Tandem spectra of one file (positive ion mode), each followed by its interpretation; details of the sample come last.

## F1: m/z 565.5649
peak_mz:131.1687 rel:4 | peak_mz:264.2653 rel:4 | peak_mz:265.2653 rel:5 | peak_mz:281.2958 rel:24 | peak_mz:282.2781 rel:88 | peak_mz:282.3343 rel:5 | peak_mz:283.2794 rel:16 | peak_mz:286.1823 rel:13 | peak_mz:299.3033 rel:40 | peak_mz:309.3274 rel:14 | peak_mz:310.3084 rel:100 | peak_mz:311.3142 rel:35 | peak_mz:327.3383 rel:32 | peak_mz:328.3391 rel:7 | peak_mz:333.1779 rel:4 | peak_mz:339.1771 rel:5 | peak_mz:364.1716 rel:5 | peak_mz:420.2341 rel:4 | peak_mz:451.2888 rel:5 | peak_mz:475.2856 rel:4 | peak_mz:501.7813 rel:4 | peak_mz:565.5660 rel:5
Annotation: Likely N-[2-(hexadecanoylamino)ethyl]octadecanamide, CCCCCCCCCCCCCCCCCC(=O)NCCNC(=O)CCCCCCCCCCCCCCC or a close isomer (C36H72N2O2, [M+H]+). Likely class: Fatty Acyls. Observed at 10.3 min.
Peak assignments: 565.5660 = C36H73N2O2+ (precursor); 327.3383 = C20H43N2O+; 310.3084 = C20H40NO+; 309.3274 = C20H41N2+; 299.3033 = C18H39N2O+; 282.2781 = C18H36NO+; 281.2958 = C18H37N2+; 265.2653 = C17H33N2+
Ranked candidates for C36H72N2O2 [M+H]+: N-[2-(hexadecanoylamino)ethyl]octadecanamide, CCCCCCCCCCCCCCCCCC(=O)NCCNC(=O)CCCCCCCCCCCCCCC, p=0.75; none of these, p=0.25

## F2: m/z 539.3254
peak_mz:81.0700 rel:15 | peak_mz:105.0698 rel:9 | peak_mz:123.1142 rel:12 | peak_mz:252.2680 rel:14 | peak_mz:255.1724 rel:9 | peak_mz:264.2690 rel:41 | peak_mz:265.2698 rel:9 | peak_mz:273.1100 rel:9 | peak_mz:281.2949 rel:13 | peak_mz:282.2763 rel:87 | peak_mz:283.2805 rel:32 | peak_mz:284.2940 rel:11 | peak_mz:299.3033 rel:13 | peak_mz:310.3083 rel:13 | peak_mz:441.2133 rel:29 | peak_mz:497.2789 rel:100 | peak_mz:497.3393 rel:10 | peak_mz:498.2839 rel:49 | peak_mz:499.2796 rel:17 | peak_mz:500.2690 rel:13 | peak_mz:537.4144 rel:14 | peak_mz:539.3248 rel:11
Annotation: Tentative composition C31H49NaO4P+. Another ion of the same compound would help confirm this. Observed at 10.3 min.

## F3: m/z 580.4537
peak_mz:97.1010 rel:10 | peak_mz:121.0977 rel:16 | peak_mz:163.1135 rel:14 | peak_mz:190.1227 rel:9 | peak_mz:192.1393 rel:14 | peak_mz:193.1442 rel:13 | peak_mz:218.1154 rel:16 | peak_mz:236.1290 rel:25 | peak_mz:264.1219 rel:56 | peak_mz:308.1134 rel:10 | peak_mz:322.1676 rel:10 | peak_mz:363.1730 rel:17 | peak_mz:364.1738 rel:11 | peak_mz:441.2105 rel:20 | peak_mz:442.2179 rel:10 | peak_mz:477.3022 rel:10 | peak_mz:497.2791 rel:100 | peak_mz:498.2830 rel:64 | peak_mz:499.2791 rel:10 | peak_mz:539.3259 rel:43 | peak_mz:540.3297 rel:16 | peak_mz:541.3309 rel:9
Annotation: By mass alone: 97.1010 C7H13+. Observed at 10.4 min.

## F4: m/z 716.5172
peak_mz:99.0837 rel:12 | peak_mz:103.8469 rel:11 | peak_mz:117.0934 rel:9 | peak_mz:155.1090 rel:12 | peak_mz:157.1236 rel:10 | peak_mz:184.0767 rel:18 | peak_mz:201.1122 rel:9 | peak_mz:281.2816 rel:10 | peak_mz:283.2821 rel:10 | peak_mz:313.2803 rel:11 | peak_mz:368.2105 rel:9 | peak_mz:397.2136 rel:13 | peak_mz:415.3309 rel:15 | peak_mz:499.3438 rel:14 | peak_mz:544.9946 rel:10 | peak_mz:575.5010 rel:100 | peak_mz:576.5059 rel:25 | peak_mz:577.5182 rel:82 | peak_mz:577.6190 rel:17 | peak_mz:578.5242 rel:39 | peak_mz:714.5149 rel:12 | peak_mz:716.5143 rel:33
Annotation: Tentative composition C39H75NO8P+. Observed at 10.4 min.
Peak assignments: 716.5143 = C39H75NO8P+ (precursor); 577.5182 = C37H69O4+; 575.5010 = C37H67O4+; 415.3309 = C24H48O3P+; 281.2816 = C19H37O+; 201.1122 = C10H17O4+; 184.0767 = C12H10NO+; 157.1236 = C9H17O2+

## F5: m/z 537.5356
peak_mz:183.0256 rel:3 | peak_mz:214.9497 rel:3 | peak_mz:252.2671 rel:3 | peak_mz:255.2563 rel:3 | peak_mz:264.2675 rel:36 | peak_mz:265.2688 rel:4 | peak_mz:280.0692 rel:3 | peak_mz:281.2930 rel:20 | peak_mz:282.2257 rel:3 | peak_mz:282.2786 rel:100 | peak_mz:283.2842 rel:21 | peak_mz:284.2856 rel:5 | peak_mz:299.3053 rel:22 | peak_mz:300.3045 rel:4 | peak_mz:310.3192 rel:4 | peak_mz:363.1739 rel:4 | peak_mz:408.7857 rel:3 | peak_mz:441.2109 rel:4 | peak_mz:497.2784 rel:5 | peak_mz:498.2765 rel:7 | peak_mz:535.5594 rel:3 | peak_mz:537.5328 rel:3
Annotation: Tentative composition C34H69N2O2+. Observed at 10.4 min.
Peak assignments: 537.5328 = C34H69N2O2+ (precursor); 299.3053 = C18H39N2O+; 282.2786 = C18H36NO+; 281.2930 = C18H37N2+; 264.2675 = C18H34N+
Ranked candidates for C34H68N2O2 [M+H]+: N-[2-(hexadecanoylamino)ethyl]hexadecanamide, CCCCCCCCCCCCCCCC(=O)NCCNC(=O)CCCCCCCCCCCCCCC, p=0.33; N-(2-aminoethyl)-N-hexadecanoylhexadecanamide, CCCCCCCCCCCCCCCC(=O)N(CCN)C(=O)CCCCCCCCCCCCCCC, p=0.04; none of these, p=0.63

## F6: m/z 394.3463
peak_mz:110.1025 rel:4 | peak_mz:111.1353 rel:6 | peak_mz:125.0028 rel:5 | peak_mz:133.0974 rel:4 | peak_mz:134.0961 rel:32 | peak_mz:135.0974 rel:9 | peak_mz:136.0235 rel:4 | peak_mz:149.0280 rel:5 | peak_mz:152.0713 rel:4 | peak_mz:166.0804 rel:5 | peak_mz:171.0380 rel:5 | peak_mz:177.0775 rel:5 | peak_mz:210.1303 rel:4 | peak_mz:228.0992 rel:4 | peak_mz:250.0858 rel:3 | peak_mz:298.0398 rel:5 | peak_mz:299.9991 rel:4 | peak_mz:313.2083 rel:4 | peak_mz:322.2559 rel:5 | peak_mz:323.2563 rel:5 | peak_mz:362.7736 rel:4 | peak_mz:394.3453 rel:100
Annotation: Tentatively DODPA, CC(C)(C)CC(C)(C)c1ccc(Nc2ccc(C(C)(C)CC(C)(C)C)cc2)cc1 or a related isomer (C28H43N, [M+H]+). Observed at 10.5 min.

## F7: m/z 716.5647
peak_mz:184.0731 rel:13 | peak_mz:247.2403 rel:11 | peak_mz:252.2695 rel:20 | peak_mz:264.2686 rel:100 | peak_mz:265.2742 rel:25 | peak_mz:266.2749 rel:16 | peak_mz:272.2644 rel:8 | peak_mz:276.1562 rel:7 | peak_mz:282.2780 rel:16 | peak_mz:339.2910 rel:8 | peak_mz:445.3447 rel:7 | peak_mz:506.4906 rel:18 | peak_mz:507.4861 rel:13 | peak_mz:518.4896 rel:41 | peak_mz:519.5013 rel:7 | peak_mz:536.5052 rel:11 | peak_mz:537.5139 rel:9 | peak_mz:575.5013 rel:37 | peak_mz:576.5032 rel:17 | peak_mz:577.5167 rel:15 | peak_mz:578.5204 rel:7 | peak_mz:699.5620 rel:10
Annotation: Likely formula C40H77NO9 ([M+H]+, ion C40H78NO9+). Likely class: Sphingolipids. Observed at 10.6 min.
Peak assignments: 577.5167 = C37H69O4+; 575.5013 = C37H67O4+; 536.5052 = C34H66NO3+; 518.4896 = C34H64NO2+; 506.4906 = C33H64NO2+; 339.2910 = C21H39O3+; 282.2780 = C18H36NO+; 264.2686 = C18H34N+; 252.2695 = C17H34N+; 247.2403 = C18H31+

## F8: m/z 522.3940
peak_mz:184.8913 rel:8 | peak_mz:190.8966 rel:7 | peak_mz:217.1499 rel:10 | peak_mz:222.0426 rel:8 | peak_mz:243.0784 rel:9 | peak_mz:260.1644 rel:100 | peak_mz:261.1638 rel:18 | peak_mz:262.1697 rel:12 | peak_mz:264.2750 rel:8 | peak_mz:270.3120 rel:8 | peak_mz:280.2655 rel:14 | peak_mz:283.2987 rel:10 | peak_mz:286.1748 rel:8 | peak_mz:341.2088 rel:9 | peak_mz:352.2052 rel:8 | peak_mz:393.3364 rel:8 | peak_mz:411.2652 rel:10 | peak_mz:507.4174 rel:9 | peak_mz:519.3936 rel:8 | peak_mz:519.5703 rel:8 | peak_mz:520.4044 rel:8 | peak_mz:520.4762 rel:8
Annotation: Ranked ion formulas (unconfirmed): C34H52NO3+ (53% of fragment height). Observed at 10.8 min.

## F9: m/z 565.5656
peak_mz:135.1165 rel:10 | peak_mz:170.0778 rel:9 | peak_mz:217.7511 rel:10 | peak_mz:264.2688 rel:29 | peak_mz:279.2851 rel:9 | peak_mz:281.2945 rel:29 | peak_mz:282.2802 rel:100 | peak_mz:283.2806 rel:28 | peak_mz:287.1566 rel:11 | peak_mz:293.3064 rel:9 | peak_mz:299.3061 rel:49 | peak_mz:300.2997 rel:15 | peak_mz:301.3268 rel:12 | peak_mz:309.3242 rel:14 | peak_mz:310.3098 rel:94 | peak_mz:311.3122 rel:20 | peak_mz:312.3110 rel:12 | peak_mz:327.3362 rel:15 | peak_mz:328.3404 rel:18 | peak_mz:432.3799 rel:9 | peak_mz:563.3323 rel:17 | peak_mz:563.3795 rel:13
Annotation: Tentatively N-[2-(hexadecanoylamino)ethyl]octadecanamide, CCCCCCCCCCCCCCCCCC(=O)NCCNC(=O)CCCCCCCCCCCCCCC or a related isomer (C36H72N2O2, [M+H]+). A better scan would help confirm this. Observed at 10.8 min.
Peak assignments: 327.3362 = C20H43N2O+; 310.3098 = C20H40NO+; 309.3242 = C20H41N2+; 299.3061 = C18H39N2O+; 282.2802 = C18H36NO+; 281.2945 = C18H37N2+; 264.2688 = C18H34N+; 135.1165 = C10H15+
Ranked candidates for C36H72N2O2 [M+H]+: N-[2-(hexadecanoylamino)ethyl]octadecanamide, CCCCCCCCCCCCCCCCCC(=O)NCCNC(=O)CCCCCCCCCCCCCCC, p=0.69; none of these, p=0.31

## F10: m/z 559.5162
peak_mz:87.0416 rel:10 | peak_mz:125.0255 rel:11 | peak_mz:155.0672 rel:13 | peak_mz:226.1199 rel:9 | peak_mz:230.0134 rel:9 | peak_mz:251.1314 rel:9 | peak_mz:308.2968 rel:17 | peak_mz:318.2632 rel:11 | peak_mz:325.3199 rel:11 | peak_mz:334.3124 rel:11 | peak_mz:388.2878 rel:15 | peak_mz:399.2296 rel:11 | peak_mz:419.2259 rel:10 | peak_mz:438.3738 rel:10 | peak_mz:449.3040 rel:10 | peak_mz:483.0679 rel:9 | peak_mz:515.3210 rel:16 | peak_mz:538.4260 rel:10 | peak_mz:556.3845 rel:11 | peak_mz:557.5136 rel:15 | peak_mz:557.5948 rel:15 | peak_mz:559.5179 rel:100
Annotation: Tentative composition C34H68N2NaO2+. Another ion of the same compound would help confirm this. Observed at 11.0 min.

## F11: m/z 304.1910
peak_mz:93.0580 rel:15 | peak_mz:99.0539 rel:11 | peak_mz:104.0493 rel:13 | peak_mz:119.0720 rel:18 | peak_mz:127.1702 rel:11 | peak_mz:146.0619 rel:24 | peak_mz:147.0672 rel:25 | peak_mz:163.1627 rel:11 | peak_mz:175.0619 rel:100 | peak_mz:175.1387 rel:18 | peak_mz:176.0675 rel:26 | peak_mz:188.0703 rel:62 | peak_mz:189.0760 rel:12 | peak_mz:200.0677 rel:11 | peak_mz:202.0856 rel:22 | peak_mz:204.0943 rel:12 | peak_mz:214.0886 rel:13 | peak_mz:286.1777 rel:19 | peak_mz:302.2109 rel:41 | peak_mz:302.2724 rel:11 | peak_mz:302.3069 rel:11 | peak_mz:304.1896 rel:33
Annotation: Ion formula C18H26NO3+; adduct and structure open. Observed at 11.1 min.

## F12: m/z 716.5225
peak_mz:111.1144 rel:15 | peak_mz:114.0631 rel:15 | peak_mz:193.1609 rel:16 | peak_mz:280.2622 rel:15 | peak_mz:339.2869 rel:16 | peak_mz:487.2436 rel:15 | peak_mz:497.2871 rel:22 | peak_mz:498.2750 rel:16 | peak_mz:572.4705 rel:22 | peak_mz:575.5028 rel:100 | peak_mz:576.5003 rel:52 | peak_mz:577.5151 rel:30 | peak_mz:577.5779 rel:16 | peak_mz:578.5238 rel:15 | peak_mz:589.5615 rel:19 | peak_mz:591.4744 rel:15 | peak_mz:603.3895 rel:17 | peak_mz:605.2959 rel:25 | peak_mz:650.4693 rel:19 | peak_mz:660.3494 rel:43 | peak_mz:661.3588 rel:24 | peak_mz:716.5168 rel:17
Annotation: Tentative composition C39H75NO8P+. Likely class: Glycerophospholipids. Observed at 11.1 min.
Peak assignments: 716.5168 = C39H75NO8P+ (precursor); 591.4744 = C33H68O6P+; 576.5003 = C36H66NO4+; 575.5028 = C37H67O4+; 572.4705 = C36H62NO4+; 339.2869 = C21H39O3+; 280.2622 = C18H34NO+

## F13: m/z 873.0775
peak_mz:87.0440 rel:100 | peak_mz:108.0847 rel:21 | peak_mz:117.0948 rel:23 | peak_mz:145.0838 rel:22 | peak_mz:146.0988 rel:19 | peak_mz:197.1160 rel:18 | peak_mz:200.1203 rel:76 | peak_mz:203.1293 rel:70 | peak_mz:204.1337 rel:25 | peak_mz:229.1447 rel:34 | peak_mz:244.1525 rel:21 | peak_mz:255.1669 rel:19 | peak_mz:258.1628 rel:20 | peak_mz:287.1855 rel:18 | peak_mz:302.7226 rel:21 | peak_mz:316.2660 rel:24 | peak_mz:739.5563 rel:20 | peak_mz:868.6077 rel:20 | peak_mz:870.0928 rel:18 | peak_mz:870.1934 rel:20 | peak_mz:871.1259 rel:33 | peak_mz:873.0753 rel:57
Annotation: By mass alone: 87.0440 C4H7O2+. Observed at 11.2 min.

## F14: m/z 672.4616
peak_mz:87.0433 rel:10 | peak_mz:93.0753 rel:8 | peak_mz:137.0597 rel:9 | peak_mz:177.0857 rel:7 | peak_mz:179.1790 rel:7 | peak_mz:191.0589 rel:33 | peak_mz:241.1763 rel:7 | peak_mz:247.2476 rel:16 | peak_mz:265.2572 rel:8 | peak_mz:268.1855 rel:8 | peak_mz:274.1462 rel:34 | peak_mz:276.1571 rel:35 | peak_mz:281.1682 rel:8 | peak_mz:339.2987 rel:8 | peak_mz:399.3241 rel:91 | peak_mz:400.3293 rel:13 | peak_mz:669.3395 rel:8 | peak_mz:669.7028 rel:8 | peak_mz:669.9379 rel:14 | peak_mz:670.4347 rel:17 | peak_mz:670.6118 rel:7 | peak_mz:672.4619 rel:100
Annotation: By mass alone: 87.0433 C4H7O2+. Observed at 11.2 min.

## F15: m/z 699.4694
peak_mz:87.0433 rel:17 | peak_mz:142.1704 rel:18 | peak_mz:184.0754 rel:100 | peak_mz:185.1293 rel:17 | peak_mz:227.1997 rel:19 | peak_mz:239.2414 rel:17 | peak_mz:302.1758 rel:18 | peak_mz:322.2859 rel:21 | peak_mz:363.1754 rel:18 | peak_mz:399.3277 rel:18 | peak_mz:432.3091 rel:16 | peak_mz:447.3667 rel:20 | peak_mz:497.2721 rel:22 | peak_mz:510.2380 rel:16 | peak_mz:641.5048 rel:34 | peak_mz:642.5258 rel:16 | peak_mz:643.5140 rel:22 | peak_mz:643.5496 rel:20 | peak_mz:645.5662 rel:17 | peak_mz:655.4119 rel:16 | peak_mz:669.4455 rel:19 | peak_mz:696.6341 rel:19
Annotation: By mass alone: 87.0433 C4H7O2+. Observed at 11.3 min.

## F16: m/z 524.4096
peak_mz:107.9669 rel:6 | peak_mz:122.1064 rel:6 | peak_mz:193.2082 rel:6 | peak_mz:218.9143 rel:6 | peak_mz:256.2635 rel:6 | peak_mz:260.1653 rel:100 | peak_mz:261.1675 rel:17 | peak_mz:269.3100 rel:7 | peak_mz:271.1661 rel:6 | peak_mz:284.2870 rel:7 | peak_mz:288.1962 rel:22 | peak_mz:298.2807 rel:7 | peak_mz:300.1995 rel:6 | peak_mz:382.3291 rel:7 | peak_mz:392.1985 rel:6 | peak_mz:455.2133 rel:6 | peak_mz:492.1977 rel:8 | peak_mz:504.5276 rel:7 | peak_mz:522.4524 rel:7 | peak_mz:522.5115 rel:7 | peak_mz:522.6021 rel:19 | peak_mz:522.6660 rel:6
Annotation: Tentative composition C34H54NO3+. Observed at 11.5 min.
Peak assignments: 382.3291 = C23H44NO3+; 288.1962 = C18H26NO2+; 260.1653 = C16H22NO2+; 256.2635 = C16H34NO+

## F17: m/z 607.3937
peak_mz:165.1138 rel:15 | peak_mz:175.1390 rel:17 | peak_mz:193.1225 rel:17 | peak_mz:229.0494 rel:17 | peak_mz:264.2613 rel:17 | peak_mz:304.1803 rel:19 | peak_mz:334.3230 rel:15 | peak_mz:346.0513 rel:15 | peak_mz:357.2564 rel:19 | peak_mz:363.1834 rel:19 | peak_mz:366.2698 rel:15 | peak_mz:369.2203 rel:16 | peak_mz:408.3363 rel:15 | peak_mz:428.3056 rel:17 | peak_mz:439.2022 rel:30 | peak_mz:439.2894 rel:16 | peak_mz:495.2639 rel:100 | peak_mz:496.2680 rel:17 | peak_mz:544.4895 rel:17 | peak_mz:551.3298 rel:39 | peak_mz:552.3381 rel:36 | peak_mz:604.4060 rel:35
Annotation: Tentative composition C38H56O4P+. A better scan would help confirm this. Observed at 11.5 min.

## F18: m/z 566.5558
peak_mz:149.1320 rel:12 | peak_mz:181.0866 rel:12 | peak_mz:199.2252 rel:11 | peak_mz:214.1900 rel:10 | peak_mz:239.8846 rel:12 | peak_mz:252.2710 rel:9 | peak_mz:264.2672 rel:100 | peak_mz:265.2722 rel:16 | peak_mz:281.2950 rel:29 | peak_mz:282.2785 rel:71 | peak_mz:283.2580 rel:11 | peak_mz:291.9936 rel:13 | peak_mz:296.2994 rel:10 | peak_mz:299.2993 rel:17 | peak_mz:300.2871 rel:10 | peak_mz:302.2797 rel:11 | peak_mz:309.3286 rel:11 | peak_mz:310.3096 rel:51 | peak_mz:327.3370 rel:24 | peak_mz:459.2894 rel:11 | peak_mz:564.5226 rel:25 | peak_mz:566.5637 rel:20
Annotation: A weak lead: Cer 36:1;O2, C36H71NO3, [M+H]+. A better scan would help confirm this. Observed at 11.6 min.
Peak assignments: 310.3096 = C20H40NO+; 282.2785 = C18H36NO+; 264.2672 = C18H34N+; 149.1320 = C11H17+

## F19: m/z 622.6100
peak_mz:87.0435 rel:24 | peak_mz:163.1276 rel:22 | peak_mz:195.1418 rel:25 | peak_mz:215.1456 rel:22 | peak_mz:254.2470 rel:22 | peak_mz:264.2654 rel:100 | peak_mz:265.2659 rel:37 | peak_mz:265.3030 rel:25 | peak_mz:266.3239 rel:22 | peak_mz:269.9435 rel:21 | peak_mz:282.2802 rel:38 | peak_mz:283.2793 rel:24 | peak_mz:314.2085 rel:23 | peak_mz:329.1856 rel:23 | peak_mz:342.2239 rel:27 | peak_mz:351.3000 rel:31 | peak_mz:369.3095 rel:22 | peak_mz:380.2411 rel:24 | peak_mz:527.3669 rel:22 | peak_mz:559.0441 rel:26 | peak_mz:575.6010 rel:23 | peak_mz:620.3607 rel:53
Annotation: Tentative composition C40H80NO3+. A better scan would help confirm this. Some main peaks are unassigned, so the spectrum may be mixed. Observed at 11.6 min.

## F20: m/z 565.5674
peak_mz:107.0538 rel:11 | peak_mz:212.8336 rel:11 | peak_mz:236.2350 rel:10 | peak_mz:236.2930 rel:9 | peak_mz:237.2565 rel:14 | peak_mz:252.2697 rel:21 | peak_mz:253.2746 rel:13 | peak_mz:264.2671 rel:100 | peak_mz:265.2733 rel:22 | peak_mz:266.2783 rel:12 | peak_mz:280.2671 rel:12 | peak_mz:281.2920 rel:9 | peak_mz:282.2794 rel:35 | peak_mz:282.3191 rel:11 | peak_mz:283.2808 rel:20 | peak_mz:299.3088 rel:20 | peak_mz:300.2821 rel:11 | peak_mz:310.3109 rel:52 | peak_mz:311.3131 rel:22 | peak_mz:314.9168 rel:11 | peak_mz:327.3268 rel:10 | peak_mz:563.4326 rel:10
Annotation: Tentatively N-[2-(hexadecanoylamino)ethyl]octadecanamide, CCCCCCCCCCCCCCCCCC(=O)NCCNC(=O)CCCCCCCCCCCCCCC or a related isomer (C36H72N2O2, [M+H]+). A better scan would help confirm this. Observed at 11.7 min.
Peak assignments: 327.3268 = C21H43O2+; 310.3109 = C20H40NO+; 282.2794 = C18H36NO+; 264.2671 = C18H34N+; 252.2697 = C17H34N+; 237.2565 = C17H33+
Ranked candidates for C36H72N2O2 [M+H]+: N-[2-(hexadecanoylamino)ethyl]octadecanamide, CCCCCCCCCCCCCCCCCC(=O)NCCNC(=O)CCCCCCCCCCCCCCC, p=0.60; none of these, p=0.40

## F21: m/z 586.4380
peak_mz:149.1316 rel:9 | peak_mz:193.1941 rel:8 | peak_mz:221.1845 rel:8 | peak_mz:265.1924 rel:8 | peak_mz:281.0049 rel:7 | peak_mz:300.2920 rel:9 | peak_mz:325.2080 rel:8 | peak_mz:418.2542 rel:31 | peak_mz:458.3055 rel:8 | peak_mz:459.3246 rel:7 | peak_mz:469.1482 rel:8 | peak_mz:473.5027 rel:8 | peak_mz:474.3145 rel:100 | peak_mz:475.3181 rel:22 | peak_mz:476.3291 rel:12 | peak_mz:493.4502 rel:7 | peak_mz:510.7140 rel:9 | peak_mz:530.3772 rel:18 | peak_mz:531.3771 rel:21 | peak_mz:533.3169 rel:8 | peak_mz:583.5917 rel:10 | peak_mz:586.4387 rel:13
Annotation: Tentative composition C38H56N3O2+. Observed at 11.7 min.
Peak assignments: 586.4387 = C38H56N3O2+ (precursor); 530.3772 = C34H48N3O2+; 474.3145 = C30H40N3O2+; 459.3246 = C32H43O2+; 458.3055 = C31H40NO2+; 300.2920 = C18H38NO2+; 265.1924 = C15H25N2O2+; 193.1941 = C14H25+; 149.1316 = C11H17+

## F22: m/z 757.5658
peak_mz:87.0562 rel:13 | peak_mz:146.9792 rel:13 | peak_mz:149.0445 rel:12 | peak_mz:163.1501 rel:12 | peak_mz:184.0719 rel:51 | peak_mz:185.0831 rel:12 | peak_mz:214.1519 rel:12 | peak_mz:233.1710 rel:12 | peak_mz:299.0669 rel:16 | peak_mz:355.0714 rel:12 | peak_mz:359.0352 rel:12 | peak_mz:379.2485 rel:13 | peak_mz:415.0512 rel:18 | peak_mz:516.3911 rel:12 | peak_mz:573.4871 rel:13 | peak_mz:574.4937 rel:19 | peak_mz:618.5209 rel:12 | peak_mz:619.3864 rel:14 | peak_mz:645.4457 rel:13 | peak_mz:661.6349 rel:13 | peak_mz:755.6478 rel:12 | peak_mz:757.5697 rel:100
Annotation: Tentative composition C45H78N2O5P+. A better scan would help confirm this. Observed at 11.8 min.

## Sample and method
Species named by the depositors: Homo sapiens
Instrument: maXis
Preparation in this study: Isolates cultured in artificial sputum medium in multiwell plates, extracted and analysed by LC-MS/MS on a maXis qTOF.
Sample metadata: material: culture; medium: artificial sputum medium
Study: CF Strains ASM Media
Keywords: Cystic Fibrosis, isolates, pathogen
